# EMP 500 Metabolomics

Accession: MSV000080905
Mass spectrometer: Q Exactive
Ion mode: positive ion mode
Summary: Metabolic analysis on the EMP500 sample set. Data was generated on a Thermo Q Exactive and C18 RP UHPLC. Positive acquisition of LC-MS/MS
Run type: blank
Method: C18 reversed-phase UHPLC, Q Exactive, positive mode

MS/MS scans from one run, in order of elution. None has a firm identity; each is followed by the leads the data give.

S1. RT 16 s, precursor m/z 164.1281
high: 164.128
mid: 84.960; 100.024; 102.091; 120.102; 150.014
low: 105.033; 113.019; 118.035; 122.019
Best ion formula, uncertain: C7H18NO3+. This ion alone may not settle the call.

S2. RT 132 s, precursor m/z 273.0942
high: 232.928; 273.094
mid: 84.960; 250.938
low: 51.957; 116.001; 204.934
Likely inorganic or metal-containing ion.

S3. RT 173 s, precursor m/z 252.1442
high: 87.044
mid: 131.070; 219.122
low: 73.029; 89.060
Assigned ions: 131.070 C6H11O3+, 87.044 C4H7O2+. Best ion formula, uncertain: C10H22NO6+.
Possible structures for C10H18O6 [M+NH4]+ (probability): Triethylene glycol diacetate, CC(=O)OCCOCCOCCOC(C)=O, p=6%; 2-[2-[2-[2-(2-oxoethoxy)ethoxy]ethoxy]ethoxy]acetaldehyde, O=CCOCCOCCOCCOCC=O, p=4%; other, p=90%

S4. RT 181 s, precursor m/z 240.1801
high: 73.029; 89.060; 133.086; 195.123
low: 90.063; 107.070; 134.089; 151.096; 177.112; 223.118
Tentatively 3,6,9,12-Tetraoxatetradecan-1-ol, CCOCCOCCOCCOCCO (C10H22O5, [M+NH4]+). Likely class: Organooxygen compounds.
Possible structures for C10H22O5 [M+NH4]+ (probability): 3,6,9,12-Tetraoxatetradecan-1-ol, CCOCCOCCOCCOCCO, p=54%; other, p=46%

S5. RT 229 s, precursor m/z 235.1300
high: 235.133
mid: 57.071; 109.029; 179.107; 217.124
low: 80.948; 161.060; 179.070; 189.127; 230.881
Fragments with one fitting formula: 57.071 C4H9+.

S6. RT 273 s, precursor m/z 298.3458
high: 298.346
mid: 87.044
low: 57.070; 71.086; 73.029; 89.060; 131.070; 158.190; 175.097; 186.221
Fragments: 186.221 C12H28N+, 158.190 C10H24N+, 71.086 C5H11+, 57.070 C4H9+. Best ion formula, uncertain: C20H44N+.

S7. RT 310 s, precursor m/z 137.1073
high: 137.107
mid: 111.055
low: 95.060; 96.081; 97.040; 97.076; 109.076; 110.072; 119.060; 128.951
Peaks explained: 109.076 C6H9N2+, 96.081 C6H10N+, 95.060 C5H7N2+. Ion formula C8H13N2+; adduct and structure open.

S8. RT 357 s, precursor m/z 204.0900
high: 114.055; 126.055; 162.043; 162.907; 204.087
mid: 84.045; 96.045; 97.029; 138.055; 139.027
Neutral losses: C3H6 to 162.043. Fragments with one fitting formula: 138.055 C7H8NO2+, 96.045 C5H6NO+, 84.045 C4H6NO+. Possible markers: 84.045 (glutamate or glutamine fragment).

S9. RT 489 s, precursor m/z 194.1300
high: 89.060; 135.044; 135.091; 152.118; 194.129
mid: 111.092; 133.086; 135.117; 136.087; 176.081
Fragments with one fitting formula: 152.118 C8H14N3+, 136.087 C7H10N3+, 135.117 C10H15+, 135.091 C8H11N2+, 111.092 C6H11N2+.
